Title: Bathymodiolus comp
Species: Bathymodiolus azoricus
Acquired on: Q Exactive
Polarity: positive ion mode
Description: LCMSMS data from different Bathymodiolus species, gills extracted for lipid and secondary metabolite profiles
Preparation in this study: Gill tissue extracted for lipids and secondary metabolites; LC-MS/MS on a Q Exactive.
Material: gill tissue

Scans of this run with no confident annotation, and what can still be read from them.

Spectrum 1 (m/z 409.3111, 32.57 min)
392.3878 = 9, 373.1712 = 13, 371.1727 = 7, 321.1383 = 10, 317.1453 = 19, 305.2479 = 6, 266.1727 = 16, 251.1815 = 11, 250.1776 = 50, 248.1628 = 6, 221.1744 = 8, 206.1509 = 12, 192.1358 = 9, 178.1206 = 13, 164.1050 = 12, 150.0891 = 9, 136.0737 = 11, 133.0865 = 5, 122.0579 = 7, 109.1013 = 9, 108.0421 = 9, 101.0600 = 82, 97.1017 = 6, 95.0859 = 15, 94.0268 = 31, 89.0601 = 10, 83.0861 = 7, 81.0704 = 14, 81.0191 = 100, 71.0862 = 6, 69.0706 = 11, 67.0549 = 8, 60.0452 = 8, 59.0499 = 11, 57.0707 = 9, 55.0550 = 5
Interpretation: By mass alone: 109.1013 C8H13+, 101.0600 C5H9O2+, 95.0859 C7H11+, 89.0601 C4H9O2+, 83.0861 C6H11+, 81.0704 C6H9+, 69.0706 C5H9+, 67.0549 C5H7+.

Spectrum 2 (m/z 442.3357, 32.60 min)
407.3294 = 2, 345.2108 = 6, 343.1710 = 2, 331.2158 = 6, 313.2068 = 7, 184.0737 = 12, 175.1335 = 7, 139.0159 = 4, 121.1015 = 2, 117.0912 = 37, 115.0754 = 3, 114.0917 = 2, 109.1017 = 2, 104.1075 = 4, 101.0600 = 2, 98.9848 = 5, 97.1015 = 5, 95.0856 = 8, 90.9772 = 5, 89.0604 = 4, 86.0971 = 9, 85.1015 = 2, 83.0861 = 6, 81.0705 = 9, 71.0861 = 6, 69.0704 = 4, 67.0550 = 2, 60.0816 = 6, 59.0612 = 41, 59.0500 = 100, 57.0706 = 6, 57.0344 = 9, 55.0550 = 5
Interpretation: [M+NH4]+ of C21H44O8; best candidate, uncertain: PPG (7), CC(O)COC(C)COC(C)COC(C)COC(C)COC(C)COC(C)CO. Class: Organooxygen compounds. A better scan would help confirm this. (p = 0.59).
Candidates for C21H44O8 [M+NH4]+, with the chance of each: PPG (7), CC(O)COC(C)COC(C)COC(C)COC(C)COC(C)COC(C)CO 59%; CC(O)COCC(C)OCC(C)OCC(C)OCC(C)OCC(C)OCC(C)O 5%; other 36%

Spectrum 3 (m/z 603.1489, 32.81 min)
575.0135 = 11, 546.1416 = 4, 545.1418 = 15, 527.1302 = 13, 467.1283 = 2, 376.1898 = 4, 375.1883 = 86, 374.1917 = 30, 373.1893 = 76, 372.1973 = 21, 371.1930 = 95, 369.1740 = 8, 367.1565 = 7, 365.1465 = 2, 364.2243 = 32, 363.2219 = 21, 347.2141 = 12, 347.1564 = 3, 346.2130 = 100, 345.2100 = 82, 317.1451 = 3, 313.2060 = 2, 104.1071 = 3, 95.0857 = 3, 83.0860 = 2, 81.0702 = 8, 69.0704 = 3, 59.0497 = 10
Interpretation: By mass alone: 81.0702 C6H9+, 59.0497 C3H7O+.

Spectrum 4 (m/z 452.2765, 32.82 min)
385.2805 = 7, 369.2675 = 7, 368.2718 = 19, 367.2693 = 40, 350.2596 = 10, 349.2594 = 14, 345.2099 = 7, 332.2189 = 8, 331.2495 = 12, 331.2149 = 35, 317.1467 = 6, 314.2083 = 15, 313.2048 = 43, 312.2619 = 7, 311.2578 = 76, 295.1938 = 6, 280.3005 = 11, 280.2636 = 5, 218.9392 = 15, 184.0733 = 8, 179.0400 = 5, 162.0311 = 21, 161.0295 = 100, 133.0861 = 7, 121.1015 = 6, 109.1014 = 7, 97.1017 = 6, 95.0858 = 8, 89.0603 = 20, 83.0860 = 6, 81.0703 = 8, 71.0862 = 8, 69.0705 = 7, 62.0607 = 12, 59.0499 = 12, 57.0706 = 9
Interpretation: Composition C21H43NO7P+; not identified further.

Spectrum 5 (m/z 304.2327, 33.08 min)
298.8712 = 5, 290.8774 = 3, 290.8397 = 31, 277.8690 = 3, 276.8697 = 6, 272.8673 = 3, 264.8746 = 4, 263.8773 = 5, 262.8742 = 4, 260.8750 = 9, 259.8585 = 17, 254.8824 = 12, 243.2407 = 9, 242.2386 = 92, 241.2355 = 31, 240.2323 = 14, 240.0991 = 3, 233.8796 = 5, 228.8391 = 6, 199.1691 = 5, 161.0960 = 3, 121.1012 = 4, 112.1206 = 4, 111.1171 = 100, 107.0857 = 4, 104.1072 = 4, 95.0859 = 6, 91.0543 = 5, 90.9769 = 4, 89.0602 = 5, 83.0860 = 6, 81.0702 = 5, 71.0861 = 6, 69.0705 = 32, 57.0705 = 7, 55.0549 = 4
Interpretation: By mass alone: 111.1171 C8H15+, 95.0859 C7H11+, 89.0602 C4H9O2+, 83.0860 C6H11+, 71.0861 C5H11+, 69.0705 C5H9+, 57.0705 C4H9+.

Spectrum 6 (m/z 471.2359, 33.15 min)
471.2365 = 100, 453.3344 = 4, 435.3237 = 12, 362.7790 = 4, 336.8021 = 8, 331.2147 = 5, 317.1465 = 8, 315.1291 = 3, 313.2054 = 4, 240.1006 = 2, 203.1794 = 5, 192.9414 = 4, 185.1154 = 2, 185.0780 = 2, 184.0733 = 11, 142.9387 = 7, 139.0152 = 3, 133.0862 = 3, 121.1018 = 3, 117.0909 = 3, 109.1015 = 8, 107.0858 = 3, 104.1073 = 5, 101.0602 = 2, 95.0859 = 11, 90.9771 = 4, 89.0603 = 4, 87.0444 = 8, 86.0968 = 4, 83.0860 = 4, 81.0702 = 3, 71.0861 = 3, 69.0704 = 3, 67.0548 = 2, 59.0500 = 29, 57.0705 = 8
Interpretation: By mass alone: 109.1015 C8H13+, 104.1073 C5H14NO+, 95.0859 C7H11+, 89.0603 C4H9O2+, 87.0444 C4H7O2+, 86.0968 C5H12N+, 83.0860 C6H11+, 57.0705 C4H9+. Commonly read as 104.1073 (choline), though other structures fit.

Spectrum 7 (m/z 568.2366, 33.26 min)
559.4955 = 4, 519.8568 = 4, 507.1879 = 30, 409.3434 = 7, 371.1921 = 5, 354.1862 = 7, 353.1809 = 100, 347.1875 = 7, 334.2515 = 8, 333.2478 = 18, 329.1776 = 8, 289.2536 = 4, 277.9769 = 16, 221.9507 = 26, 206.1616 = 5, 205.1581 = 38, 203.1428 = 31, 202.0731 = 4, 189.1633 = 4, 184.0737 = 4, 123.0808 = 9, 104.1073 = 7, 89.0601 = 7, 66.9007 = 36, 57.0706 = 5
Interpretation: By mass alone: 123.0808 C8H11O+, 104.1073 C5H14NO+, 89.0601 C4H9O2+, 57.0706 C4H9+.

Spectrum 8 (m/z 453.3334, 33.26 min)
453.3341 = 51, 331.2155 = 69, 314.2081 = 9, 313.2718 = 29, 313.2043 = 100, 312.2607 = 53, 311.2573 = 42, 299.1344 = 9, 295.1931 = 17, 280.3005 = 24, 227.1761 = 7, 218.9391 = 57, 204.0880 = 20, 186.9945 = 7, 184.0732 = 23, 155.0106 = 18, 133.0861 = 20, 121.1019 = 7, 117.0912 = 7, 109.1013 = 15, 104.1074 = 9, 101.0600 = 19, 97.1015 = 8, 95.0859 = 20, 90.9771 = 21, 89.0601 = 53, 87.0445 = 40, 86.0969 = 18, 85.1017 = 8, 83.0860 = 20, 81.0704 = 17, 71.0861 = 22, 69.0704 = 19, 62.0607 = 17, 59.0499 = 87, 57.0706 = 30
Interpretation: By mass alone: 133.0861 C6H13O3+, 95.0859 C7H11+, 89.0601 C4H9O2+, 87.0445 C4H7O2+, 83.0860 C6H11+, 71.0861 C5H11+, 59.0499 C3H7O+, 57.0706 C4H9+. Commonly read as 133.0861 (polyethylene glycol unit), 89.0601 (polyethylene glycol unit), though other structures fit.

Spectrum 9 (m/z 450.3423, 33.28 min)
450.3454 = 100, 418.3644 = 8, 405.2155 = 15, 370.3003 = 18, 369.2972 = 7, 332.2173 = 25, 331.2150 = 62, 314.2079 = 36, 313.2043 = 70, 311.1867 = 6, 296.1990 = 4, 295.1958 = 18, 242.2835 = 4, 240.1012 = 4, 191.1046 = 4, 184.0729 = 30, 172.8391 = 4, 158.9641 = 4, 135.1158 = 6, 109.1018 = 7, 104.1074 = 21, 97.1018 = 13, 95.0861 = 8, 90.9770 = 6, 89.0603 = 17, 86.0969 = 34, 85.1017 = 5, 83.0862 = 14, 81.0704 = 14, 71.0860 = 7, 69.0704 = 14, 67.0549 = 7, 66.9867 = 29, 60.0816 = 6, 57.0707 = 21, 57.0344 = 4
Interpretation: By mass alone: 104.1074 C5H14NO+, 97.1018 C7H13+, 95.0861 C7H11+, 89.0603 C4H9O2+, 86.0969 C5H12N+, 83.0862 C6H11+, 81.0704 C6H9+, 69.0704 C5H9+. Commonly read as 104.1074 (choline), 89.0603 (polyethylene glycol unit), though other structures fit.

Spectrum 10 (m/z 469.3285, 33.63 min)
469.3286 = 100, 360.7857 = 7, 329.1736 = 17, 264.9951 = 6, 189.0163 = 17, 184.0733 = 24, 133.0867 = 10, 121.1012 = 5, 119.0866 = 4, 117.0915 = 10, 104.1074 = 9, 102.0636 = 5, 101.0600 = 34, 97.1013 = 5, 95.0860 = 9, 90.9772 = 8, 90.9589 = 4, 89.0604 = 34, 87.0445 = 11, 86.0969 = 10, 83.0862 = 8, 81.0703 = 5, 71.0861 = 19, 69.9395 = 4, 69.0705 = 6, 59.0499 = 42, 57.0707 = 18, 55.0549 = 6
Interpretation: By mass alone: 133.0867 C6H13O3+, 117.0915 C6H13O2+, 101.0600 C5H9O2+, 89.0604 C4H9O2+, 87.0445 C4H7O2+, 86.0969 C5H12N+, 71.0861 C5H11+, 59.0499 C3H7O+. Commonly read as 133.0867 (polyethylene glycol unit), 89.0604 (polyethylene glycol unit), though other structures fit.

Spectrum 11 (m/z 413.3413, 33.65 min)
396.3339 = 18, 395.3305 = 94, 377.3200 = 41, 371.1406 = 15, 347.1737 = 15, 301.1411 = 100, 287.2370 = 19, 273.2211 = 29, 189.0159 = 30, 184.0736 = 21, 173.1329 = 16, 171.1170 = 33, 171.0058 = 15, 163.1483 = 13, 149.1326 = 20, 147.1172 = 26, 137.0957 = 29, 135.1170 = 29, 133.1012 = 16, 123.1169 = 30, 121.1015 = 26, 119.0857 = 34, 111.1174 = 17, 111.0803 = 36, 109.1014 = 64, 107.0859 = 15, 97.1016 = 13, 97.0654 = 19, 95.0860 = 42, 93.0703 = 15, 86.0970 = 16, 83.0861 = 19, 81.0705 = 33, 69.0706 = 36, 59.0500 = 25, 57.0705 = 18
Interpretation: By mass alone: 171.1170 C13H15+, 135.1170 C10H15+, 123.1169 C9H15+, 119.0857 C9H11+, 109.1014 C8H13+, 95.0860 C7H11+, 81.0705 C6H9+, 69.0706 C5H9+.

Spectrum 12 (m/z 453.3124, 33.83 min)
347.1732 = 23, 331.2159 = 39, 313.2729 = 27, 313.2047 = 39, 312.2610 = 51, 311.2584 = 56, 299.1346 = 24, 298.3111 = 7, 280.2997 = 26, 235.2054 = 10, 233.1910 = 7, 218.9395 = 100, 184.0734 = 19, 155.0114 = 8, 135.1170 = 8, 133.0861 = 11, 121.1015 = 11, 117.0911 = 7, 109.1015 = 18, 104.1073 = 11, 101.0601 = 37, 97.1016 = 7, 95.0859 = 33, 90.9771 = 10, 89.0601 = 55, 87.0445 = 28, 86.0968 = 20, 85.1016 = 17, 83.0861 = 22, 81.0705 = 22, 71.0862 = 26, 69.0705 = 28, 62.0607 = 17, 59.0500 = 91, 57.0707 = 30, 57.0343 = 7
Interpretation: By mass alone: 101.0601 C5H9O2+, 95.0859 C7H11+, 89.0601 C4H9O2+, 87.0445 C4H7O2+, 81.0705 C6H9+, 71.0862 C5H11+, 69.0705 C5H9+, 57.0707 C4H9+. Commonly read as 89.0601 (polyethylene glycol unit), though other structures fit.

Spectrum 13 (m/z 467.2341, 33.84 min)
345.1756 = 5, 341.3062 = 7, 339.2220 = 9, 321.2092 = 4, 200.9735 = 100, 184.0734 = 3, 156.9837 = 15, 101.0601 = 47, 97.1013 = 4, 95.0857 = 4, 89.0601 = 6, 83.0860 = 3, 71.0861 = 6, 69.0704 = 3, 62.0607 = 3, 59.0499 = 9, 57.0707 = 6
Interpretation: By mass alone: 101.0601 C5H9O2+, 89.0601 C4H9O2+, 71.0861 C5H11+, 59.0499 C3H7O+.

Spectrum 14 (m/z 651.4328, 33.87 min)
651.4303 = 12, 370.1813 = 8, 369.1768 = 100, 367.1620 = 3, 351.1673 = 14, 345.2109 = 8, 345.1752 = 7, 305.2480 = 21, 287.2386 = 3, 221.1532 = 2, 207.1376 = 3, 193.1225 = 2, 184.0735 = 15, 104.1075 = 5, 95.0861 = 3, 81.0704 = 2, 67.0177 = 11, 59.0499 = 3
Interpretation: Formula candidates: C34H59N4O8+ 0.13. By mass alone: 104.1075 C5H14NO+, 67.0177 C4H3O+.

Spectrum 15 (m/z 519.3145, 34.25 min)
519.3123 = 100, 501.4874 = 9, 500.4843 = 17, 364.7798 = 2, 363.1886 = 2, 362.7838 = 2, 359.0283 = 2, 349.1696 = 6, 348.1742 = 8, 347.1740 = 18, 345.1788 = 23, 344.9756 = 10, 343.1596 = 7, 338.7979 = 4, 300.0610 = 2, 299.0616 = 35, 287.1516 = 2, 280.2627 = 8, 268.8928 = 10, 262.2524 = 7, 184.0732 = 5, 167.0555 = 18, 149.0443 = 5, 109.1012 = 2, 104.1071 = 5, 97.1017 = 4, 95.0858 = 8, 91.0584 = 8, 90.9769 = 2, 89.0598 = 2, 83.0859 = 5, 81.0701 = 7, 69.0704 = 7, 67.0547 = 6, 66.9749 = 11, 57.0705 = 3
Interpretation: Likely siloxane background ion. A better scan would help confirm this. (p = 0.93)

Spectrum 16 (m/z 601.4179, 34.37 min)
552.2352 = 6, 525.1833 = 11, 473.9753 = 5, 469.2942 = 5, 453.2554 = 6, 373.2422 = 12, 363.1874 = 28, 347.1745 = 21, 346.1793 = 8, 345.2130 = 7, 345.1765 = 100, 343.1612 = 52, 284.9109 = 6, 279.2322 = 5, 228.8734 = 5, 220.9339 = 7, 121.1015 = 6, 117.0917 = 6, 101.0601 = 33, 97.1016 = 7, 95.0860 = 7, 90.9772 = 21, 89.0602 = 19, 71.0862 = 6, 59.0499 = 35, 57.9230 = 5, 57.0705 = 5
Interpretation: By mass alone: 121.1015 C9H13+, 117.0917 C6H13O2+, 101.0601 C5H9O2+, 97.1016 C7H13+, 95.0860 C7H11+, 89.0602 C4H9O2+, 71.0862 C5H11+, 59.0499 C3H7O+. Commonly read as 89.0602 (polyethylene glycol unit), though other structures fit.
